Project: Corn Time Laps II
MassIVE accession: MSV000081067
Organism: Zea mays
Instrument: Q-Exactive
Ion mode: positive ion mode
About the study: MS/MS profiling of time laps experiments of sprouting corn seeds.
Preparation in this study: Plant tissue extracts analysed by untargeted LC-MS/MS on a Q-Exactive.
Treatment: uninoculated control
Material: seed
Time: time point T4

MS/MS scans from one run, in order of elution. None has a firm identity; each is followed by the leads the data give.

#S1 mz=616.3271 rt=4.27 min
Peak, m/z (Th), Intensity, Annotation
1, 86.0967, 8, C5H12N+
2, 95.0855, 13, C7H11+
3, 103.9469, 5, 
4, 126.0643, 7, 
5, 173.1295, 7, C8H17N2O2+
6, 179.0480, 7, C5H11N2O3S+
7, 242.1209, 29, C12H20NO2S+
8, 273.8286, 5, 
9, 277.2165, 25, C18H29O2+
10, 352.2306, 11, C20H34NO2S+
11, 358.1545, 10, C13H28NO8S+
12, 406.3815, 6, 
13, 469.2729, 100, 
14, 512.8047, 6, 
15, 520.2224, 6, 
16, 527.2749, 8, 
17, 563.4872, 7, 
Identity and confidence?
Best ion formula, uncertain: C29H50N3O9S+. A better scan would help confirm this. (p = 0.69)

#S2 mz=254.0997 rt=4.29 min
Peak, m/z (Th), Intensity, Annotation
1, 87.0441, 74, C4H7O2+
2, 101.0598, 11, C5H9O2+
3, 158.0811, 4, C7H12NO3+
4, 172.0969, 100, C8H14NO3+
5, 186.1120, 16, C9H16NO3+
6, 194.0787, 8, C8H13NNaO3+
7, 254.1000, 19, C10H17NNaO5+ precursor
What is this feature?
Tentatively 2-[acetyl(2-acetyloxyethyl)amino]ethyl acetate, CC(=O)OCCN(CCOC(C)=O)C(C)=O (C10H17NO5, [M+Na]+). Class: Carboxylic acids and derivatives. (p = 0.65).
Possible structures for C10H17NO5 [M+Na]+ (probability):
- 2-[acetyl(2-acetyloxyethyl)amino]ethyl acetate, CC(=O)OCCN(CCOC(C)=O)C(C)=O (0.65)
- something else (0.35)

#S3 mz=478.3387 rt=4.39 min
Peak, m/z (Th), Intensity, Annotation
1, 81.0700, 6, C6H9+
2, 84.0447, 5, C4H6NO+
3, 85.0286, 3, 
4, 86.0602, 7, C4H8NO+
5, 95.0852, 6, C7H11+
6, 97.0284, 7, C5H5O2+
7, 102.0550, 18, C4H8NO2+
8, 104.0703, 5, C4H10NO2+
9, 119.0853, 4, 
10, 144.0654, 4, 
11, 162.0470, 4, 
12, 172.0134, 4, 
13, 186.0757, 5, C8H12NO4+
14, 188.0919, 8, C8H14NO4+
15, 206.1020, 31, C8H16NO5+
16, 224.1135, 18, C8H18NO6+
17, 280.2632, 17, C18H34NO+
18, 293.7096, 4, 
19, 298.2734, 24, C18H36NO2+
20, 316.2840, 100, C18H38NO3+
21, 322.2741, 6, 
22, 340.2869, 9, C20H38NO3+
23, 358.2945, 18, C20H40NO4+
24, 382.2935, 5, C22H40NO4+
25, 401.2772, 4, 
26, 442.3149, 18, C24H44NO6+
27, 460.3265, 21, C24H46NO7+
28, 478.3376, 88, C24H48NO8+ precursor
What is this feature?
Best ion formula, uncertain: C24H48NO8+. This ion alone may not settle the call. (p = 0.77)

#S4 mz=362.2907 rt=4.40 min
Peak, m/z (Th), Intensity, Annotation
1, 79.0545, 4, C6H7+
2, 81.0701, 55, C6H9+
3, 83.0856, 12, C6H11+
4, 93.0699, 14, C7H9+
5, 95.0854, 11, C7H11+
6, 97.1011, 27, C7H13+
7, 99.0804, 12, C6H11O+
8, 107.0856, 13, C8H11+
9, 109.1012, 44, C8H13+
10, 119.0856, 9, C9H11+
11, 123.1171, 22, C9H15+
12, 125.0962, 30, C8H13O+
13, 135.1169, 16, C10H15+
14, 149.1326, 10, C11H17+
15, 151.1118, 16, C10H15O+
16, 155.1068, 38, C9H15O2+
17, 155.1430, 81, C10H19O+
18, 159.1164, 13, C12H15+
19, 161.1327, 10, C12H17+
20, 171.1018, 4, C9H15O3+
21, 173.1173, 100, C9H17O3+
22, 177.1272, 4, 
23, 189.1125, 32, C9H17O4+
24, 195.1377, 11, C12H19O2+
25, 209.1535, 4, 
26, 227.1643, 30, 
27, 277.2153, 41, C18H29O2+
28, 295.2260, 7, C18H31O3+
What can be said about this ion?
Tentatively the lipid FA 19:1;O3 (C19H36O5, [M+NH4]+). (p = 0.69)

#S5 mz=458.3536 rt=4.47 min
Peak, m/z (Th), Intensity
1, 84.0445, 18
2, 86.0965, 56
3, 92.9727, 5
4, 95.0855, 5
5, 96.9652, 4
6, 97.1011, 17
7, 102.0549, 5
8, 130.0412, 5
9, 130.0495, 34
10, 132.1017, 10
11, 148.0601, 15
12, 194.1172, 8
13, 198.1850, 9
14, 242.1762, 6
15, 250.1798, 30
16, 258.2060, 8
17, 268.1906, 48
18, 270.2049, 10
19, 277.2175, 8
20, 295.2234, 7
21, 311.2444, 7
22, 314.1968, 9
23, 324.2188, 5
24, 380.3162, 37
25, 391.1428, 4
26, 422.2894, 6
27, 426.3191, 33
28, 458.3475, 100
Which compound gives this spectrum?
By mass alone: 130.0495 C5H8NO3+, 102.0549 C4H8NO2+, 97.1011 C7H13+, 95.0855 C7H11+, 86.0965 C5H12N+, 84.0445 C4H6NO+. Commonly read as 86.0965 (leucine or isoleucine immonium), 84.0445 (glutamate or glutamine fragment), though other structures fit. Formula: undetermined. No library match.

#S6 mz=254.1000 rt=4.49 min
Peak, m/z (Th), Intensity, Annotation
1, 87.0441, 69, C4H7O2+
2, 101.0597, 8, C5H9O2+
3, 158.0803, 3, 
4, 172.0969, 100, C8H14NO3+
5, 186.1127, 12, C9H16NO3+
6, 194.0794, 7, C8H13NNaO3+
7, 254.0998, 17, C10H17NNaO5+ precursor
What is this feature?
Tentatively 2-[acetyl(2-acetyloxyethyl)amino]ethyl acetate, CC(=O)OCCN(CCOC(C)=O)C(C)=O (C10H17NO5, [M+Na]+). (p = 0.65).
Possible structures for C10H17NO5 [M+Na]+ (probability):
- 2-[acetyl(2-acetyloxyethyl)amino]ethyl acetate, CC(=O)OCCN(CCOC(C)=O)C(C)=O (0.65)
- something else (0.35)

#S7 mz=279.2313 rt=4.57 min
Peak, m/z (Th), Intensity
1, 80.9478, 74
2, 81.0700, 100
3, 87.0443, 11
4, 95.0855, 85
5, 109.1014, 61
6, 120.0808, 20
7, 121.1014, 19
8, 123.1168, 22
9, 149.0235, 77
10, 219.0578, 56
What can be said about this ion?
By mass alone: 123.1168 C9H15+, 121.1014 C9H13+, 109.1014 C8H13+, 95.0855 C7H11+, 87.0443 C4H7O2+, 81.0700 C6H9+. Formula: undetermined. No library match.

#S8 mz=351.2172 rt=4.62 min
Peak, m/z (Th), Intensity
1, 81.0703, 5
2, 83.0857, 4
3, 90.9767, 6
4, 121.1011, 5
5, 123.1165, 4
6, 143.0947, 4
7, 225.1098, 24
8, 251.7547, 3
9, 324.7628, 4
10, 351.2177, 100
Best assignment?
Best ion formula, uncertain: C20H31O5+. A better scan would help confirm this.

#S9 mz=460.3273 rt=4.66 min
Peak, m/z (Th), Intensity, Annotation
1, 79.0544, 3, 
2, 80.0497, 6, C5H6N+
3, 81.0700, 8, C6H9+
4, 91.0542, 5, C7H7+
5, 93.0699, 5, C7H9+
6, 94.0651, 6, C6H8N+
7, 95.0855, 8, C7H11+
8, 97.0286, 5, C5H5O2+
9, 107.0855, 5, C8H11+
10, 109.1013, 4, C8H13+
11, 119.0856, 38, C9H11+
12, 120.0808, 5, C8H10N+
13, 121.1012, 4, 
14, 135.0804, 11, C9H11O+
15, 162.0763, 6, C6H12NO4+
16, 262.2527, 14, C18H32N+
17, 274.2525, 11, 
18, 280.2635, 11, C18H34NO+
19, 292.2628, 6, C19H34NO+
20, 304.2629, 13, 
21, 316.2635, 5, C21H34NO+
22, 346.2731, 3, 
23, 376.2849, 5, C23H38NO3+
24, 394.2954, 36, C23H40NO4+
25, 406.2954, 34, C24H40NO4+
26, 414.3011, 8, 
27, 424.3059, 100, C24H42NO5+
28, 442.3163, 45, C24H44NO6+
Best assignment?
Ion C24H46NO7+, likely [M+H]+ of C24H45NO7; structure open. (p = 0.70)

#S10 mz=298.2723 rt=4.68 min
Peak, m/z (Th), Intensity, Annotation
1, 79.0542, 4, C6H7+
2, 81.0701, 20, C6H9+
3, 93.0699, 5, C7H9+
4, 95.0856, 14, C7H11+
5, 109.1013, 5, C8H13+
6, 116.0698, 3, C5H10NO2+
7, 119.0856, 6, C9H11+
8, 139.0969, 4, 
9, 210.1845, 5, C13H24NO+
10, 262.2513, 7, 
11, 264.0178, 4, 
12, 268.2624, 6, C17H34NO+
13, 280.2635, 41, C18H34NO+
14, 298.2735, 100, C18H36NO2+ precursor
What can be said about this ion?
Best ion formula, uncertain: C18H36NO2+. A better scan would help confirm this. (p = 0.75)

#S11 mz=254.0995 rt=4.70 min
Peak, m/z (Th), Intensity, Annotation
1, 87.0441, 59, C4H7O2+
2, 101.0598, 10, C5H9O2+
3, 172.0968, 100, C8H14NO3+
4, 186.1124, 10, C9H16NO3+
5, 194.0790, 7, C8H13NNaO3+
6, 254.0999, 21, C10H17NNaO5+ precursor
Identity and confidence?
Tentatively 2-[acetyl(2-acetyloxyethyl)amino]ethyl acetate, CC(=O)OCCN(CCOC(C)=O)C(C)=O (C10H17NO5, [M+Na]+). (p = 0.65).
Possible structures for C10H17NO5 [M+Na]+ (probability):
- 2-[acetyl(2-acetyloxyethyl)amino]ethyl acetate, CC(=O)OCCN(CCOC(C)=O)C(C)=O (0.65)
- something else (0.35)

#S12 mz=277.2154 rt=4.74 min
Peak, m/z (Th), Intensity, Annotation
1, 79.0543, 6, C6H7+
2, 81.0700, 16, C6H9+
3, 83.0858, 4, 
4, 87.0443, 53, C4H7O2+
5, 91.0542, 3, 
6, 93.0699, 19, C7H9+
7, 95.0854, 10, C7H11+
8, 97.0644, 3, 
9, 97.1009, 3, 
10, 99.0803, 10, C6H11O+
11, 105.0698, 5, C8H9+
12, 107.0855, 20, C8H11+
13, 109.1009, 5, C8H13+
14, 119.0857, 6, C9H11+
15, 121.1013, 17, C9H13+
16, 133.1008, 5, C10H13+
17, 135.1167, 18, C10H15+
18, 145.1010, 6, C11H13+
19, 147.1177, 3, 
20, 149.1327, 4, C11H17+
21, 151.1114, 6, C10H15O+
22, 158.0811, 11, 
23, 161.1327, 6, C12H17+
24, 163.1122, 18, C11H15O+
25, 172.0969, 100, 
26, 217.1952, 6, C16H25+
27, 259.2054, 6, C18H27O+
28, 277.2161, 65, C18H29O2+ precursor
Annotation?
The ion is C18H29O2+. (p = 1.00)

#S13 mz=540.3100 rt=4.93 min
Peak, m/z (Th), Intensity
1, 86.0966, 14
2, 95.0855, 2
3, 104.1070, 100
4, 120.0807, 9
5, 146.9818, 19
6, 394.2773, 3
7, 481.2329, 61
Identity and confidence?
By mass alone: 120.0807 C8H10N+, 104.1070 C5H14NO+, 86.0966 C5H12N+. Commonly read as 104.1070 (choline), though other structures fit. Formula: undetermined. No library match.

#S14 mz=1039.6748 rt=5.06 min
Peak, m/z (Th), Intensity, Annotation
1, 86.0965, 16, C5H12N+
2, 104.1070, 92, C5H14NO+
3, 124.9998, 6, C2H6O4P+
4, 184.0733, 100, C5H15NO4P+
5, 502.3285, 14, 
6, 520.3394, 68, 
Identity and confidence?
Best ion formula, uncertain: C52H101N2O14P2+. Class: Glycerophospholipids. (p = 0.84)

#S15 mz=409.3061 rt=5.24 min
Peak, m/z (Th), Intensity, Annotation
1, 81.0700, 7, C6H9+
2, 83.0606, 17, C4H7N2+
3, 84.0445, 31, C4H6NO+
4, 93.0699, 3, 
5, 95.0855, 8, C7H11+
6, 101.0710, 7, C4H9N2O+
7, 102.0549, 3, 
8, 107.0856, 3, 
9, 109.1013, 5, C8H13+
10, 123.1168, 3, 
11, 129.0659, 46, C5H9N2O2+
12, 130.0500, 100, C5H8NO3+
13, 147.0765, 35, C5H11N2O3+
14, 147.1166, 2, 
15, 245.2272, 3, 
16, 263.2365, 7, C18H31O+
17, 341.2070, 8, 
Identity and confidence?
Tentatively the lipid FA 18:2 amide of glutamine (C23H40N2O4, [M+H]+). (p = 0.54)

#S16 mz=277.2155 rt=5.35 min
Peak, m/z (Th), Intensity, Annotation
1, 79.0545, 28, C6H7+
2, 81.0334, 7, C5H5O+
3, 81.0700, 27, C6H9+
4, 83.0857, 9, C6H11+
5, 87.0441, 29, C4H7O2+
6, 91.0543, 12, C7H7+
7, 93.0699, 47, C7H9+
8, 95.0492, 12, C6H7O+
9, 95.0854, 16, C7H11+
10, 97.1011, 7, C7H13+
11, 105.0698, 15, C8H9+
12, 107.0855, 28, C8H11+
13, 109.1013, 10, C8H13+
14, 119.0855, 8, C9H11+
15, 121.1011, 19, C9H13+
16, 123.1168, 6, C9H15+
17, 133.1009, 12, C10H13+
18, 135.1168, 21, C10H15+
19, 147.1169, 18, C11H15+
20, 149.1326, 15, C11H17+
21, 151.1122, 11, C10H15O+
22, 161.1327, 16, C12H17+
23, 163.1485, 10, C12H19+
24, 171.1169, 7, 
25, 172.0968, 52, 
26, 241.1949, 7, C18H25+
27, 259.2053, 8, C18H27O+
28, 277.2154, 100, C18H29O2+ precursor
Annotation?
The ion is C18H29O2+. (p = 1.00)

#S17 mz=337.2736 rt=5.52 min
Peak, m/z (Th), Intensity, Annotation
1, 79.0544, 10, C6H7+
2, 81.0700, 51, C6H9+
3, 83.0856, 21, C6H11+
4, 91.0542, 7, C7H7+
5, 93.0699, 14, C7H9+
6, 95.0855, 47, C7H11+
7, 97.0648, 4, C6H9O+
8, 97.1012, 13, C7H13+
9, 105.0699, 6, C8H9+
10, 107.0855, 10, C8H11+
11, 109.1012, 24, C8H13+
12, 111.0803, 3, C7H11O+
13, 111.1167, 3, C8H15+
14, 119.0855, 7, C9H11+
15, 121.1011, 11, C9H13+
16, 123.1168, 12, C9H15+
17, 133.1011, 9, C10H13+
18, 135.1167, 6, C10H15+
19, 137.1325, 5, C10H17+
20, 147.1169, 7, C11H15+
21, 149.1326, 4, C11H17+
22, 161.1324, 6, C12H17+
23, 163.1482, 3, C12H19+
24, 175.1482, 5, C13H19+
25, 221.1533, 3, C14H21O2+
26, 245.2264, 4, C18H29+
27, 263.2368, 7, C18H31O+
28, 337.2735, 100, C21H37O3+ precursor
Which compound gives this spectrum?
Tentatively the lipid MG 18:2 (C21H38O4, [M+H-H2O]+). (p = 0.58)

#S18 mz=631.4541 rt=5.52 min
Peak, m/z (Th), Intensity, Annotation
1, 120.0806, 3, 
2, 130.0502, 1, 
3, 147.0763, 2, 
4, 301.2147, 2, 
5, 317.2077, 4, C18H30NaO3+
6, 319.2231, 3, C18H32NaO3+
7, 335.2190, 29, C18H32NaO4+
8, 353.2301, 12, 
9, 595.4312, 2, 
10, 613.4438, 70, C36H62NaO6+
11, 631.4548, 100, C36H64NaO7+ precursor
What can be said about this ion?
Ion C36H64NaO7+, likely [M+Na]+ of C36H64O7; structure open. (p = 0.89)

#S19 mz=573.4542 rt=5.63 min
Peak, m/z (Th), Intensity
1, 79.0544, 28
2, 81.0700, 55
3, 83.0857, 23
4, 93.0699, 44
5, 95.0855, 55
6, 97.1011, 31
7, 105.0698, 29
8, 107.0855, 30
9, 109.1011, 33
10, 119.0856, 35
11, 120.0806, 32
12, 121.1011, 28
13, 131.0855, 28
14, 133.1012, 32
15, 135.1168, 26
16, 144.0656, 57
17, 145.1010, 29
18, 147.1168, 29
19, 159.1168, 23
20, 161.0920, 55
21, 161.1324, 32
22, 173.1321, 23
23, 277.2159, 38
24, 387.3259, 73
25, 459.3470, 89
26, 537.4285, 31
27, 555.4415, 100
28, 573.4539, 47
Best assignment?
By mass alone: 173.1321 C13H17+, 161.1324 C12H17+, 161.0920 C6H13N2O3+, 159.1168 C12H15+, 147.1168 C11H15+, 145.1010 C11H13+, 144.0656 C6H10NO3+, 135.1168 C10H15+, 133.1012 C10H13+, 131.0855 C10H11+, 121.1011 C9H13+, 120.0806 C8H10N+, 119.0856 C9H11+, 109.1011 C8H13+, 107.0855 C8H11+, 105.0698 C8H9+, 97.1011 C7H13+, 95.0855 C7H11+, 93.0699 C7H9+, 83.0857 C6H11+, 81.0700 C6H9+, 79.0544 C6H7+. Commonly read as 120.0806 (phenylalanine immonium), though other structures fit. Formula: undetermined. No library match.
